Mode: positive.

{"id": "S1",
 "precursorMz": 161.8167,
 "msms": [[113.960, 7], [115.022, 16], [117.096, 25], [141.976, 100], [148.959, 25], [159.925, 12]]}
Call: Reads as inorganic or metal-containing ion. Estimated probability 0.65. Eluted at 215 s.

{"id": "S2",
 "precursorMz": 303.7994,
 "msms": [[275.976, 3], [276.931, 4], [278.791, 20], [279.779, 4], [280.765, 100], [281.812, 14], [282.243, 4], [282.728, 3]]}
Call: Reads as inorganic or metal-containing ion. Estimated probability 0.65. Eluted at 1117 s.

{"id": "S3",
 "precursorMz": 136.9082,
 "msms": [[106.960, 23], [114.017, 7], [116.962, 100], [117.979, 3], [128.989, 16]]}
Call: Reads as inorganic or metal-containing ion. Estimated probability 0.65. Eluted at 257 s.

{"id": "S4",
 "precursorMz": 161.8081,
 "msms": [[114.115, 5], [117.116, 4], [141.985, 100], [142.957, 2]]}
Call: Reads as inorganic or metal-containing ion. Estimated probability 0.65. Eluted at 220 s.

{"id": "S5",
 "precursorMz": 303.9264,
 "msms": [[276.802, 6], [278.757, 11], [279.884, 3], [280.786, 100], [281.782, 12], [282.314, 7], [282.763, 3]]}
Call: Reads as inorganic or metal-containing ion. Estimated probability 0.65. Eluted at 1109 s.

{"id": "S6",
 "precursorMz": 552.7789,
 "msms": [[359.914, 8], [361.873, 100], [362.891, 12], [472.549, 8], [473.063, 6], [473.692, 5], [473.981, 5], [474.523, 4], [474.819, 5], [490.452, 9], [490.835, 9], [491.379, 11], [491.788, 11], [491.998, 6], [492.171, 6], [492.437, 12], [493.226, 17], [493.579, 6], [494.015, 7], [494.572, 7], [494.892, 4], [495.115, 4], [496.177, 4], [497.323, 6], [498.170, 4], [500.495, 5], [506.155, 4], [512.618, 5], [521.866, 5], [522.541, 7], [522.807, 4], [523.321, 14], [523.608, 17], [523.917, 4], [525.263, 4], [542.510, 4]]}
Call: Reads as inorganic or metal-containing ion. Estimated probability 0.65. Eluted at 1124 s.

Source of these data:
Source: Fungi
Instrument: amaZon X
Preparation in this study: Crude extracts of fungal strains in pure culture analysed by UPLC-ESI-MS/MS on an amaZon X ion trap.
Run details: setting: root endosphere isolate; material: crude extract of pure fungal culture; method: UPLC-ESI-MS/MS, amaZon X
Project: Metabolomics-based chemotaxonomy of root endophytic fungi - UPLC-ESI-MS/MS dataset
